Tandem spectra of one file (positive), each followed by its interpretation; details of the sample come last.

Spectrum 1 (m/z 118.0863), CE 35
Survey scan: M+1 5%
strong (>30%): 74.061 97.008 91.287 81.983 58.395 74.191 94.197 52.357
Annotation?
Composition C5H12NO2+; not identified further. This scan alone may not settle the call. Some main peaks are unassigned, so the spectrum may be mixed. Eluted at 22.3 min.

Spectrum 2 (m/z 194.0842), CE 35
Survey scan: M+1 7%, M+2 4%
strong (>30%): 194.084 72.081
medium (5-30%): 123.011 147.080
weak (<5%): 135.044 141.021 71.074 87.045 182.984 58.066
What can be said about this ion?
Tentative composition C7H16NO3S+. Estimated probability 0.77. Eluted at 22.4 min.

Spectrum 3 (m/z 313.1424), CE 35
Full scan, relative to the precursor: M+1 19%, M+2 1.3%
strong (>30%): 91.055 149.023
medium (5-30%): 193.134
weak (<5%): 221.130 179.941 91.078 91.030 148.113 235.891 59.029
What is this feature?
[M+H]+ of C19H20O4; probably Benzyl butyl phthalate, CCCCOC(=O)c1ccccc1C(=O)OCc1ccccc1 or a near isomer. Estimated probability 0.86. Eluted at 22.4 min.
Structure candidates for C19H20O4 [M+H]+, most likely first: 86% Benzyl butyl phthalate, CCCCOC(=O)c1ccccc1C(=O)OCc1ccccc1; 14% none of these

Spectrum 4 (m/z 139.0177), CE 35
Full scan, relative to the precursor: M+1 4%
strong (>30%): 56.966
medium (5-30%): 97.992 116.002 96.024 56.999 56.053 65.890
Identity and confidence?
Reads as calcium adduct ion (CaC4H7N2O+). This scan alone may not settle the call. Estimated probability 0.90. Eluted at 22.5 min.

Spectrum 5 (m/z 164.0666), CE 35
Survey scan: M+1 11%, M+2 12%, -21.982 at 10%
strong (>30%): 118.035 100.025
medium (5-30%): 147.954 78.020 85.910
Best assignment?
Reads as magnesium adduct ion (MgC6H10N3O+). This scan alone may not settle the call. Estimated probability 0.85. Eluted at 22.5 min.

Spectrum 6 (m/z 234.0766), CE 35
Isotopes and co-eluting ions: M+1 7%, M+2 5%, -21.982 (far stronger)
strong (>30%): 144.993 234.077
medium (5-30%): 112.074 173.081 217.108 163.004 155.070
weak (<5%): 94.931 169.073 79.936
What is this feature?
[M+Na]+ of C7H17NO4S; best candidate, uncertain: C[N+](C)(CCO)CCCS(=O)(=O)[O-]. Estimated probability 0.59. Eluted at 22.6 min.
Structure candidates for C7H17NO4S [M+Na]+, most likely first: 59% C[N+](C)(CCO)CCCS(=O)(=O)[O-]; 41% none of these

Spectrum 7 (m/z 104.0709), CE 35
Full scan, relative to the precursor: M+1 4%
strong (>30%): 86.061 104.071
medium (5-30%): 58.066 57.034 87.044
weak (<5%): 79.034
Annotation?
Losses from the precursor: H2O to 86.061, CH2O2 to 58.066. [M+H]+ of C4H9NO2; best candidate, uncertain: 3-aminoisobutanoic acid, CC(CN)C(=O)O. Estimated probability 0.62. Eluted at 22.6 min.
Structure candidates for C4H9NO2 [M+H]+, most likely first: 62% 3-aminoisobutanoic acid, CC(CN)C(=O)O; 38% none of these

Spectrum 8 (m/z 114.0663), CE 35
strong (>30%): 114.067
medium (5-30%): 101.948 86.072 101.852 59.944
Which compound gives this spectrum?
Losses from the precursor: CO to 86.072. Tentative composition C4H8N3O+. This scan alone may not settle the call. The spectrum may be mixed. Eluted at 22.6 min.

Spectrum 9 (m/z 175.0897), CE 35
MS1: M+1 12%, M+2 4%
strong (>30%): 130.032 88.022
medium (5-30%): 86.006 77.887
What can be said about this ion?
Losses from the precursor: C2H7N to 130.032. [M+H]+ of C7H14N2OS; best candidate, uncertain: N,N-dimethylmorpholine-4-carbothioamide, CN(C)C(=S)N1CCOCC1. Estimated probability 0.59. Eluted at 22.6 min.
Structure candidates for C7H14N2OS [M+H]+, most likely first: 59% N,N-dimethylmorpholine-4-carbothioamide, CN(C)C(=S)N1CCOCC1; 41% none of these

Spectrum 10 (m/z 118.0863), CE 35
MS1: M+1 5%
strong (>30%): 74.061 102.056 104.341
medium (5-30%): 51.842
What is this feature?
Composition C5H12NO2+; not identified further. Estimated probability 0.99. Eluted at 22.7 min.

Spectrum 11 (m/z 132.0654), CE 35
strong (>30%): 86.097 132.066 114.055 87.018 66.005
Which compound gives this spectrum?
Losses from the precursor: H2O to 114.055. Tentative composition C5H10NO3+. Some main peaks are unassigned, so the spectrum may be mixed. The spectrum may be mixed. Eluted at 22.7 min.

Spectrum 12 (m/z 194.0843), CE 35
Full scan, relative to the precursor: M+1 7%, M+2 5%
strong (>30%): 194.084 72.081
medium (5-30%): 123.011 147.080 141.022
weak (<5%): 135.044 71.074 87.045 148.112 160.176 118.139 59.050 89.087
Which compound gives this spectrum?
Tentative composition C7H16NO3S+. Estimated probability 0.77. Eluted at 22.8 min.

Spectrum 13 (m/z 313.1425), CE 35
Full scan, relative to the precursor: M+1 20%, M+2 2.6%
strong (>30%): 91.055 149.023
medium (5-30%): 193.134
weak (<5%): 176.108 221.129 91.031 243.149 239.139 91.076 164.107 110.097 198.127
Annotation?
[M+H]+ of C19H20O4; probably Benzyl butyl phthalate, CCCCOC(=O)c1ccccc1C(=O)OCc1ccccc1 or a near isomer. Estimated probability 0.86. Eluted at 22.8 min.
Structure candidates for C19H20O4 [M+H]+, most likely first: 86% Benzyl butyl phthalate, CCCCOC(=O)c1ccccc1C(=O)OCc1ccccc1; 14% none of these

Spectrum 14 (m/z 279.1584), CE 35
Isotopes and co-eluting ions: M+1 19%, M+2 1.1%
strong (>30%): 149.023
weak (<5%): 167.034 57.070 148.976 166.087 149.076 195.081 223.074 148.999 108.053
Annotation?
[M+H]+ of C16H22O4; best candidate, uncertain: MEHP, CCCCC(CC)COC(=O)c1ccccc1C(=O)O. Class: Benzene and substituted derivatives. Estimated probability 0.65. Eluted at 22.9 min.
Structure candidates for C16H22O4 [M+H]+, most likely first: 65% MEHP, CCCCC(CC)COC(=O)c1ccccc1C(=O)O; 4% Octyl hydrogen phthalate, CCCCCCCCOC(=O)c1ccccc1C(=O)O; 31% none of these

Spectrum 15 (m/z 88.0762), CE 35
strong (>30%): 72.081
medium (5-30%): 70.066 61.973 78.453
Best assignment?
Losses from the precursor: H2O to 70.066. Tentative composition C4H10NO+. Eluted at 22.9 min.

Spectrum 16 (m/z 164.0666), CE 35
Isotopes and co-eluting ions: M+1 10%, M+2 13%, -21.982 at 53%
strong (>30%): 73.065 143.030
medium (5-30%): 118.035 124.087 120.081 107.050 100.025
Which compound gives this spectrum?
Formula: undetermined. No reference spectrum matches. Eluted at 22.9 min.

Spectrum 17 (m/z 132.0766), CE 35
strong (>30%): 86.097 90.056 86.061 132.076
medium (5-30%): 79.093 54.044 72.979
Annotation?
Small ions: 90.056 C3H8NO2+, 86.061 C4H8NO+. Formula: undetermined. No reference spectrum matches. The spectrum may be mixed. Eluted at 22.9 min.

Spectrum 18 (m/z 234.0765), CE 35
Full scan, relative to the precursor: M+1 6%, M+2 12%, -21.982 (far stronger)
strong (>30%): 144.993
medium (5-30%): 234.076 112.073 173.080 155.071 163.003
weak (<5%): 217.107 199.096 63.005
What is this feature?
[M+Na]+ of C7H17NO4S; best candidate, uncertain: C[N+](C)(CCO)CCCS(=O)(=O)[O-]. Estimated probability 0.59. Eluted at 23.0 min.
Structure candidates for C7H17NO4S [M+Na]+, most likely first: 59% C[N+](C)(CCO)CCCS(=O)(=O)[O-]; 41% none of these

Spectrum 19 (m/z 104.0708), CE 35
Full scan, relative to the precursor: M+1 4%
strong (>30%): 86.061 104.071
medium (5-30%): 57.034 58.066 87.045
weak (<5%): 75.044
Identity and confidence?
Losses from the precursor: NH3 to 87.045, H2O to 86.061, CH2O2 to 58.066. [M+H]+ of C4H9NO2; best candidate, uncertain: 3-aminoisobutanoic acid, CC(CN)C(=O)O. Estimated probability 0.62. Eluted at 23.0 min.
Structure candidates for C4H9NO2 [M+H]+, most likely first: 62% 3-aminoisobutanoic acid, CC(CN)C(=O)O; 38% none of these

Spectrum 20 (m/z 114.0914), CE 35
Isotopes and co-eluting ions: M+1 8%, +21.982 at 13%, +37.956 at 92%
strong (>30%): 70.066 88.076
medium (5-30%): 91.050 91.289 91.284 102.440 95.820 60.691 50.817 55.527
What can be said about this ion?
Composition C6H12NO+; not identified further. Estimated probability 0.92. Eluted at 23.0 min.
Structure candidates for C6H11NO [M+H]+, most likely first: 26% 2,4,5-trimethyl-2,5-dihydro-1,3-oxazole, CC1=NC(C)OC1C; 74% none of these

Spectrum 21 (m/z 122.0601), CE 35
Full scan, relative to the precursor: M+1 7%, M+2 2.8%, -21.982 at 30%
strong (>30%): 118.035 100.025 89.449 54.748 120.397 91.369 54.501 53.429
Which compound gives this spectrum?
Tentative composition C7H8NO+. This scan alone may not settle the call. Some main peaks are unassigned, so the spectrum may be mixed. Eluted at 23.1 min.

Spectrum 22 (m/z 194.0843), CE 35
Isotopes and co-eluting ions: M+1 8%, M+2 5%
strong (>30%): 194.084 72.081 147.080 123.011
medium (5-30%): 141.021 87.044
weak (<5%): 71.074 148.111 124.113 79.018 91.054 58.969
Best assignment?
Likely formula C7H17NO4S ([M+H-H2O]+, ion C7H16NO3S+). This scan alone may not settle the call. Estimated probability 0.71. Eluted at 23.2 min.
Structure candidates for C7H17NO4S [M+H-H2O]+, most likely first: 32% 3-[2-hydroxypropyl(methyl)amino]propane-1-sulfonic acid, CC(O)CN(C)CCCS(=O)(=O)O; 68% none of these

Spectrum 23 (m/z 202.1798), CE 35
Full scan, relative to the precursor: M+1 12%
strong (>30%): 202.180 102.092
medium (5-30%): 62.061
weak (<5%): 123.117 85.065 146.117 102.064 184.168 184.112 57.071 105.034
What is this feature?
Likely 4-Hydroxy-1-(2-hydroxyethyl)-2,2,6,6-tetramethylpiperidine, CC1(C)CC(O)CC(C)(C)N1CCO (C11H23NO2, [M+H]+). Estimated probability 0.78. Eluted at 23.3 min.
Structure candidates for C11H23NO2 [M+H]+, most likely first: 78% 4-Hydroxy-1-(2-hydroxyethyl)-2,2,6,6-tetramethylpiperidine, CC1(C)CC(O)CC(C)(C)N1CCO; 4% 1-(2-hydroxyethyl)-2,2,5,6-tetramethylpiperidin-4-ol, CC1C(O)CC(C)(C)N(CCO)C1C; 4% 1-(2-hydroxyethyl)-2,2,5,5-tetramethylpiperidin-4-ol, CC1(C)CN(CCO)C(C)(C)CC1O; 14% none of these

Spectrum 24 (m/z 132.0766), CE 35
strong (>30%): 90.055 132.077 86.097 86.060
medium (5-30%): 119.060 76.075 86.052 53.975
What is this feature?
Small ions: 90.055 C3H8NO2+, 86.060 C4H8NO+. Formula: undetermined. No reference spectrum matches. The spectrum may be mixed. Eluted at 23.3 min.

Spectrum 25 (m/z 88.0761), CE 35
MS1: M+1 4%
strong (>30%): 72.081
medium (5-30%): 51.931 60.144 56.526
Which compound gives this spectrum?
Tentative composition C4H10NO+. Eluted at 23.3 min.

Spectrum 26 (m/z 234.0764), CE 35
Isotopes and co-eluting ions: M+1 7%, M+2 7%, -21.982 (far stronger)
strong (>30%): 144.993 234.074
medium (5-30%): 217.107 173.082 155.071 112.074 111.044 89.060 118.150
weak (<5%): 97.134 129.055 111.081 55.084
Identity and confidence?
[M+Na]+ of C7H17NO4S; best candidate, uncertain: C[N+](C)(CCO)CCCS(=O)(=O)[O-]. Estimated probability 0.58. Eluted at 23.4 min.
Structure candidates for C7H17NO4S [M+Na]+, most likely first: 58% C[N+](C)(CCO)CCCS(=O)(=O)[O-]; 42% none of these

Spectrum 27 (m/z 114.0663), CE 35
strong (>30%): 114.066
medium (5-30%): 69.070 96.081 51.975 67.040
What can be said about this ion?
Composition C4H8N3O+; not identified further. This scan alone may not settle the call. The spectrum may be mixed. Eluted at 23.4 min.

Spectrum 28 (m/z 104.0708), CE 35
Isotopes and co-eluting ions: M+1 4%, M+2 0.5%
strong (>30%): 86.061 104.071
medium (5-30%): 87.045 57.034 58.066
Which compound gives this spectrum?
Losses from the precursor: NH3 to 87.045, H2O to 86.061. [M+H]+ of C4H9NO2; best candidate, uncertain: 3-aminoisobutanoic acid, CC(CN)C(=O)O. Estimated probability 0.62. Eluted at 23.4 min.
Structure candidates for C4H9NO2 [M+H]+, most likely first: 62% 3-aminoisobutanoic acid, CC(CN)C(=O)O; 38% none of these

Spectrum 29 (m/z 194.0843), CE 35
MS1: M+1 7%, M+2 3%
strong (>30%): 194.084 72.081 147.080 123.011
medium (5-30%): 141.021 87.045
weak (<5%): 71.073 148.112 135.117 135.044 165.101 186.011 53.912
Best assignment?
Likely formula C7H17NO4S ([M+H-H2O]+, ion C7H16NO3S+). This scan alone may not settle the call. Estimated probability 0.71. Eluted at 23.6 min.
Structure candidates for C7H17NO4S [M+H-H2O]+, most likely first: 32% 3-[2-hydroxypropyl(methyl)amino]propane-1-sulfonic acid, CC(O)CN(C)CCCS(=O)(=O)O; 68% none of these

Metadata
Source: Mus musculus
Acquired on: Thermo Q Exactive Orbitrap
This injection: genotype: wild type dam; material: fetal brain; time: embryonic day 15; treatment: 13C-glucose infusion of dam for 3 hours; health: normal pregnancy (euglycemic); chromatography: HILIC; SeQuant ZIC-HILIC (150 x 2.1mm,5um)
Project: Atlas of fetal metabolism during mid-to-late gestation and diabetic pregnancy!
